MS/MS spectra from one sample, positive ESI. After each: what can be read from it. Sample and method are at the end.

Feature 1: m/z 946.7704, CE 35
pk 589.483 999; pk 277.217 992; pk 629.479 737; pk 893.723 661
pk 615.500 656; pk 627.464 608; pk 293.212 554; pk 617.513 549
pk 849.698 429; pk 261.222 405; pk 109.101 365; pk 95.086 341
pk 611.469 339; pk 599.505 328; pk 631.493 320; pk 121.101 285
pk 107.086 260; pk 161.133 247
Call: Tentative composition C57H104NO9+. This scan alone may not settle the call. (p = 0.70). Retention time: 7.6 min.

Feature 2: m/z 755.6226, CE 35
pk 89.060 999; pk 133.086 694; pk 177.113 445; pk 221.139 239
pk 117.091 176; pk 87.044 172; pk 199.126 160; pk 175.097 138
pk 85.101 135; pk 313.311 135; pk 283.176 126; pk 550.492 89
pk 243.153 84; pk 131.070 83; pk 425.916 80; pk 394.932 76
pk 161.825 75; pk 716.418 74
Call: Tentative composition C44H84NO8+. What was isolated is the M+1 isotope of that ion. (p = 0.66) The spectrum may be mixed. Retention time: 7.6 min.

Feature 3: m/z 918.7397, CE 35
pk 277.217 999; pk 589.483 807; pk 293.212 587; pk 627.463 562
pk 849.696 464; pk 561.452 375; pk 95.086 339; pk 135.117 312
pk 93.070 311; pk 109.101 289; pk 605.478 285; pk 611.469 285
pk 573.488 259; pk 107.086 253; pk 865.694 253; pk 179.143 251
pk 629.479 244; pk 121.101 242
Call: Tentative composition C55H100NO9+. Retention time: 7.6 min.

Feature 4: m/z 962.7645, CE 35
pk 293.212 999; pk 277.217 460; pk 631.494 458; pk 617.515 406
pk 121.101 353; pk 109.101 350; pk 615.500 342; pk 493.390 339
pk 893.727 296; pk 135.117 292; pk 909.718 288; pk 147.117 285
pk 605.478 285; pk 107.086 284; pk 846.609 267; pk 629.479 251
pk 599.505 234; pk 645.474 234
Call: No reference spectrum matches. Formula: undetermined. Small ions: 147.117 C11H15+, 135.117 C10H15+, 121.101 C9H13+, 109.101 C8H13+, 107.086 C8H11+. Retention time: 7.6 min.

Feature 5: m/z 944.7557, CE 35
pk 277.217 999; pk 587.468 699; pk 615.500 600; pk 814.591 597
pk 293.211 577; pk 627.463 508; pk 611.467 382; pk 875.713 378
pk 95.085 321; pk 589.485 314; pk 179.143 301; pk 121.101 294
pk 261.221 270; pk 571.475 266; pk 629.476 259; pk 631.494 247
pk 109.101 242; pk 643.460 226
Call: Ion C57H102NO9+, likely [M+NH4]+ of C57H98O9; structure open. (p = 0.87). Retention time: 7.6 min.

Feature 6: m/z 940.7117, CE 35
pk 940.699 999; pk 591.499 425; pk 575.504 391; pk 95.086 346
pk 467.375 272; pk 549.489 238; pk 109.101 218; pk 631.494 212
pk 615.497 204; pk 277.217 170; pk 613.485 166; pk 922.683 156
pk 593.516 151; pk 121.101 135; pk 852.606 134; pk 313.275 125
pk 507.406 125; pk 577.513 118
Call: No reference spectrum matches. Formula: undetermined. Small ions: 121.101 C9H13+, 109.101 C8H13+, 95.086 C7H11+. Retention time: 7.6 min.

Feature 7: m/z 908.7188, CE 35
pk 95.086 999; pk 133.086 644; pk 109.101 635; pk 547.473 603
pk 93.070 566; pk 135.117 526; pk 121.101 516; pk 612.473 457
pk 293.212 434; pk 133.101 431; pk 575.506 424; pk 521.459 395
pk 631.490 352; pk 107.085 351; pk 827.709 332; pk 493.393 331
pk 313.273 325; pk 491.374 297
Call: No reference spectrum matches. Formula: undetermined. Small ions: 135.117 C10H15+, 121.101 C9H13+, 109.101 C8H13+, 95.086 C7H11+, 93.070 C7H9+. Retention time: 7.6 min.

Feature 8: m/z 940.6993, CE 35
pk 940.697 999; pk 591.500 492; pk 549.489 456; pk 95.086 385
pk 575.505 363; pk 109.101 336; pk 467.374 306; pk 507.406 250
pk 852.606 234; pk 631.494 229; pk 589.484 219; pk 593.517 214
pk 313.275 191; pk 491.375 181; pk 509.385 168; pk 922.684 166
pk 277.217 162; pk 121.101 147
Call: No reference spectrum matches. Formula: undetermined. Small ions: 121.101 C9H13+, 109.101 C8H13+, 95.086 C7H11+. The spectrum may be mixed. Retention time: 7.6 min.

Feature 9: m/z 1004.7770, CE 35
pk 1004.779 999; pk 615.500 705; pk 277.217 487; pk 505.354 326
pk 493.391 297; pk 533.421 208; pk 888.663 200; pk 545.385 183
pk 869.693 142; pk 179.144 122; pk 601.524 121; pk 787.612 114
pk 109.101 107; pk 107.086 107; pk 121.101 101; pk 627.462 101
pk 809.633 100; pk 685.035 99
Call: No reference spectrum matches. Formula: undetermined. Small ions: 121.101 C9H13+, 109.101 C8H13+, 107.086 C8H11+. Retention time: 7.6 min.

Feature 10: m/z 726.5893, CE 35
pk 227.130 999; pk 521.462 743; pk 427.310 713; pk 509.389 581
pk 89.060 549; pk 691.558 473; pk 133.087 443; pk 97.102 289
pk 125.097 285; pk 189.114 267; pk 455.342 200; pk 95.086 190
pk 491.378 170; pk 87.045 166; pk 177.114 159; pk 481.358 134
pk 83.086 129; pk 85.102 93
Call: Tentative composition C42H80NO8+. The spectrum may be mixed. Retention time: 7.6 min.

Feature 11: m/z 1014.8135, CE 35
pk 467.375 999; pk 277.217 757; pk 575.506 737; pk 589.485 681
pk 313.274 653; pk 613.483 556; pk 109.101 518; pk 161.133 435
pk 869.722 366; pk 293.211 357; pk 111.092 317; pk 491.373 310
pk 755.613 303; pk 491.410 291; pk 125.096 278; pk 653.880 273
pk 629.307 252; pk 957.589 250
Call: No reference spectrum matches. Formula: undetermined. Small ions: 161.133 C12H17+, 125.096 C8H13O+, 111.092 C6H11N2+, 109.101 C8H13+. Retention time: 7.6 min.

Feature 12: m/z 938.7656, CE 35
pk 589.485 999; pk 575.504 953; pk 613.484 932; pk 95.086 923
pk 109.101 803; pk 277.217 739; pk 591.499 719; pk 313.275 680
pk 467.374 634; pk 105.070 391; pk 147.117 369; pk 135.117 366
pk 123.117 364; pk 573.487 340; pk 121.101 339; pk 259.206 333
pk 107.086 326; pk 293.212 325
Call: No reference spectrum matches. Formula: undetermined. Small ions: 147.117 C11H15+, 135.117 C10H15+, 109.101 C8H13+, 105.070 C8H9+, 95.086 C7H11+. Retention time: 7.6 min.

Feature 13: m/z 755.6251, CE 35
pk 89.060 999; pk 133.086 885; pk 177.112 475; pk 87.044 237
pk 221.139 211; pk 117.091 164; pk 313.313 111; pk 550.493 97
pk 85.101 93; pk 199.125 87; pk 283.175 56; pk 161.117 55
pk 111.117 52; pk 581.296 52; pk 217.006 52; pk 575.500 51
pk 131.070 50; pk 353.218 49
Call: Ion C44H84NO8+, likely [M+NH4]+ of C44H80O8; structure open. What was isolated is the M+1 isotope of that ion. (p = 0.70) The spectrum may be mixed. Retention time: 7.6 min.

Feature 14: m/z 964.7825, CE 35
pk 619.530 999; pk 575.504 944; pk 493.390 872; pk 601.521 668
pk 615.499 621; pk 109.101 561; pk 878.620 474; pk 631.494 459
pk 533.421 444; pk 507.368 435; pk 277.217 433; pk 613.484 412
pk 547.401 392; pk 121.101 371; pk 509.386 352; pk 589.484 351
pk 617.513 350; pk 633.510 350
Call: Tentative composition C57H106NO10+. Another ion of the same compound would help confirm this. (p = 0.58). Retention time: 7.6 min.

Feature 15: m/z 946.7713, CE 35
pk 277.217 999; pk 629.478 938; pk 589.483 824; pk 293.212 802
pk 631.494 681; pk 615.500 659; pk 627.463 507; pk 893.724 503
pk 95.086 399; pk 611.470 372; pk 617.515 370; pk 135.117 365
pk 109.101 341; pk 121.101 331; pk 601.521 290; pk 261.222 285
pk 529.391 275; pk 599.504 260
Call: Tentative composition C57H104NO9+. (p = 0.72). Retention time: 7.7 min.

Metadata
Sample origin: Homo sapiens
Mass spectrometer: Obitrap ID-X Tribrid
Material: tibial bone
Time: 2-10 days (fresh, pre-placement)
Clinical group: deceased body donor
Decomposition stage: Fresh
Method: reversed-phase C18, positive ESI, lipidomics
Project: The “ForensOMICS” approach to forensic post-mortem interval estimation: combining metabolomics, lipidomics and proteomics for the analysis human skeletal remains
